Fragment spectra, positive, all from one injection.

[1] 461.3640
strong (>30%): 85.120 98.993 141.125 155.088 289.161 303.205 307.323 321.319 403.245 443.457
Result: Ion formula probably C29H49O4+. A better scan would help confirm this. Some main peaks are unassigned, so the spectrum may be mixed. RT = 5141 s

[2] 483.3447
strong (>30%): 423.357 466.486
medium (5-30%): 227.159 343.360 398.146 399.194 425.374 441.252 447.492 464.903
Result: Ion formula probably C29H48NaO4+. Another ion of the same compound would help confirm this. RT = 5144 s

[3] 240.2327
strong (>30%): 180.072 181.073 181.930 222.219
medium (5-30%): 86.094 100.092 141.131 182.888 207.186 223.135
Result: Ion formula probably C15H30NO+. A better scan would help confirm this. Some main peaks are unassigned, so the spectrum may be mixed. RT = 5153 s

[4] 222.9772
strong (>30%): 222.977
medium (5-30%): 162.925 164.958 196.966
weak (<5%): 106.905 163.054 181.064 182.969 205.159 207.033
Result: Reads as inorganic or metal-containing ion. RT = 5153 s

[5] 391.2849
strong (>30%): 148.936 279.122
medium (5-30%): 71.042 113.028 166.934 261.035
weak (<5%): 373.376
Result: Ion formula probably C24H39O4+. A better scan would help confirm this. Some main peaks are unassigned, so the spectrum may be mixed. RT = 5157 s

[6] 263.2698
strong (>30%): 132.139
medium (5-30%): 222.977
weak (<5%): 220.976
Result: Ion formula probably C14H35N2O2+. RT = 5158 s

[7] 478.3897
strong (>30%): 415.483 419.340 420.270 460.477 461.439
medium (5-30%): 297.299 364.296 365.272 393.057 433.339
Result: Ion formula probably C29H52NO4+. A better scan would help confirm this. Some main peaks are unassigned, so the spectrum may be mixed. RT = 5161 s

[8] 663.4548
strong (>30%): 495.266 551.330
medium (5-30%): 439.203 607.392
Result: Likely Tris(2,4-di-tert-butylphenyl)phosphate, CC(C)(C)c1ccc(OP(=O)(Oc2ccc(C(C)(C)C)cc2C(C)(C)C)Oc2ccc(C(C)(C)C)cc2C(C)(C)C)c(C(C)(C)C)c1 (C42H63O4P, [M+H]+). Likely class: Organic phosphoric acids and derivatives. RT = 5169 s.
Ranked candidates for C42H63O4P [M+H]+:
- Tris(2,4-di-tert-butylphenyl)phosphate, CC(C)(C)c1ccc(OP(=O)(Oc2ccc(C(C)(C)C)cc2C(C)(C)C)Oc2ccc(C(C)(C)C)cc2C(C)(C)C)c(C(C)(C)C)c1, p=80%
- tris(3,5-ditert-butylphenyl) phosphate, CC(C)(C)c1cc(OP(=O)(Oc2cc(C(C)(C)C)cc(C(C)(C)C)c2)Oc2cc(C(C)(C)C)cc(C(C)(C)C)c2)cc(C(C)(C)C)c1, p=4%
- something else, p=16%

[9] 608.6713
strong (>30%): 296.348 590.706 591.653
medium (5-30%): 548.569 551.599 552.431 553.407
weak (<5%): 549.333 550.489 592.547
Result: Composition C41H86NO+; not identified further. A better scan would help confirm this. RT = 5181 s

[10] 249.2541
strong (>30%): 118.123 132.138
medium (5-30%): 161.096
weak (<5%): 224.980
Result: By mass alone: 132.138 C7H18NO+, 118.123 C6H16NO+. RT = 5182 s

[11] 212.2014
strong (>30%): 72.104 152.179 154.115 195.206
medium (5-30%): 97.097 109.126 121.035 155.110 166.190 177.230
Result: Ion formula probably C13H26NO+. Some main peaks are unassigned, so the spectrum may be mixed. RT = 5185 s

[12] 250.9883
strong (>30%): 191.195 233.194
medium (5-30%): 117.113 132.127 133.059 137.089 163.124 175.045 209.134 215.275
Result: Reads as inorganic or metal-containing ion. A better scan would help confirm this. RT = 5186 s

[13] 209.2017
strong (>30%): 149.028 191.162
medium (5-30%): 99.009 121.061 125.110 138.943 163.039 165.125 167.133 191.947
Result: Composition C13H25N2+; not identified further. A better scan would help confirm this. Some main peaks are unassigned, so the spectrum may be mixed. RT = 5188 s

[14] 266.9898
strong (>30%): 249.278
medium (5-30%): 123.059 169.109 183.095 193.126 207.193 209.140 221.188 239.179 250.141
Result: Reads as inorganic or metal-containing ion. A better scan would help confirm this. RT = 5194 s

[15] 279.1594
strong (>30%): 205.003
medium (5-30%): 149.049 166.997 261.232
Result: Composition C16H23O4+; not identified further. A better scan would help confirm this. Some main peaks are unassigned, so the spectrum may be mixed. RT = 5197 s

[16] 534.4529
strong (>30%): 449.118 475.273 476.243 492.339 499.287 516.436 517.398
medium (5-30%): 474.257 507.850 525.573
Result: Ion formula probably C33H60NO4+. RT = 5202 s

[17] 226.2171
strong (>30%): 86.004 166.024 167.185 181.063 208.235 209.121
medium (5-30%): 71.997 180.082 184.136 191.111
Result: No annotation. RT = 5203 s

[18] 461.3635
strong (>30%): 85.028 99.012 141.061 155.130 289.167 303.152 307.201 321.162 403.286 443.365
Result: Ion formula probably C29H49O4+. A better scan would help confirm this. Some main peaks are unassigned, so the spectrum may be mixed. RT = 5206 s

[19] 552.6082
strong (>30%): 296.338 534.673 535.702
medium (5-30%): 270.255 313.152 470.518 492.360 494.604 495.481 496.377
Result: Reads as inorganic or metal-containing ion. RT = 5207 s

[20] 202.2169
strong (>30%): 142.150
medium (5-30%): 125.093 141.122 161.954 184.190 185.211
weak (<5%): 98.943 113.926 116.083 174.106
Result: Ion formula probably C12H28NO+. Some main peaks are unassigned, so the spectrum may be mixed. RT = 5212 s

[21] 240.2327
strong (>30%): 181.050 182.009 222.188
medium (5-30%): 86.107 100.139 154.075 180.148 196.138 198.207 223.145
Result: Ion formula probably C15H30NO+. A better scan would help confirm this. Some main peaks are unassigned, so the spectrum may be mixed. RT = 5213 s

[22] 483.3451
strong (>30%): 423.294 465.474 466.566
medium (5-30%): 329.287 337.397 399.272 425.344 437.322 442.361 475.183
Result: Ion formula probably C29H48NaO4+. A better scan would help confirm this. Some main peaks are unassigned, so the spectrum may be mixed. RT = 5217 s

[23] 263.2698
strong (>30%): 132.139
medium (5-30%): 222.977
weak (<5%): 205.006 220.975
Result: Ion formula probably C14H35N2O2+. RT = 5221 s

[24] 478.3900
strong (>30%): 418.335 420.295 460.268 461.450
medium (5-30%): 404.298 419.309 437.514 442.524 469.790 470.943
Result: Ion formula probably C29H52NO4+. A better scan would help confirm this. Some main peaks are unassigned, so the spectrum may be mixed. RT = 5224 s

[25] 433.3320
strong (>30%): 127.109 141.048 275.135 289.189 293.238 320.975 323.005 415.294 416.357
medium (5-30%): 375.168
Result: Ion formula probably C27H45O4+. Some main peaks are unassigned, so the spectrum may be mixed. RT = 5226 s

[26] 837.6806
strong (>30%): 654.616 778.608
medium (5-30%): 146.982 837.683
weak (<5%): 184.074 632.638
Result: Probably SM 42:1;O2, C47H95N2O6P, as [M+Na]+. RT = 5234 s

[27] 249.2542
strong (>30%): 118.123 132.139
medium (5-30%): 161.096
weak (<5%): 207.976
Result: By mass alone: 132.139 C7H18NO+, 118.123 C6H16NO+. RT = 5245 s

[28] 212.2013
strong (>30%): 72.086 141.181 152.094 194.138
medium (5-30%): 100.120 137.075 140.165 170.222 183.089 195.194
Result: Ion formula probably C13H26NO+. Some main peaks are unassigned, so the spectrum may be mixed. RT = 5248 s

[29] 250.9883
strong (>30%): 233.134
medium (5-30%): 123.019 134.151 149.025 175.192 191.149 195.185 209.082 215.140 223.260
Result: Reads as inorganic or metal-containing ion. A better scan would help confirm this. RT = 5249 s

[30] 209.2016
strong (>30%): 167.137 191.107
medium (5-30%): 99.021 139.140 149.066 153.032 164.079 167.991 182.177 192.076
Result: Composition C13H25N2+; not identified further. A better scan would help confirm this. Some main peaks are unassigned, so the spectrum may be mixed. RT = 5251 s

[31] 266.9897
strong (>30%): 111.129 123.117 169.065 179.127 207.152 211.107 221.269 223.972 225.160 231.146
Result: Reads as inorganic or metal-containing ion. A better scan would help confirm this. RT = 5257 s

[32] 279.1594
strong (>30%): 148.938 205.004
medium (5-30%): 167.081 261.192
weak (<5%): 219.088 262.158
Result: Composition C16H23O4+; not identified further. A better scan would help confirm this. Some main peaks are unassigned, so the spectrum may be mixed. RT = 5260 s

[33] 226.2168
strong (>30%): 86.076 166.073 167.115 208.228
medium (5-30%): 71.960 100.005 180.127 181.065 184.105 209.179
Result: Ion formula probably C14H28NO+. Another ion of the same compound would help confirm this. Some main peaks are unassigned, so the spectrum may be mixed. RT = 5265 s

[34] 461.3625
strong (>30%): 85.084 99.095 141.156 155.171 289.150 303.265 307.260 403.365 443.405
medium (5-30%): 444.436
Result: Ion formula probably C29H49O4+. A better scan would help confirm this. Some main peaks are unassigned, so the spectrum may be mixed. RT = 5269 s

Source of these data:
Organism or sample type: Homo sapiens
Mass spectrometer: LTQ Orbitrap Velos
Preparation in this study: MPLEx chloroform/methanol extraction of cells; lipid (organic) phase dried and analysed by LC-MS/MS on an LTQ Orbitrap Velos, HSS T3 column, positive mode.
This injection: time: 24 h; material: primary lung fibroblasts; treatment: icMERS-CoV infection; method: lipidomics LC-MS/MS, positive mode, HSS T3, LTQ Orbitrap Velos
Project: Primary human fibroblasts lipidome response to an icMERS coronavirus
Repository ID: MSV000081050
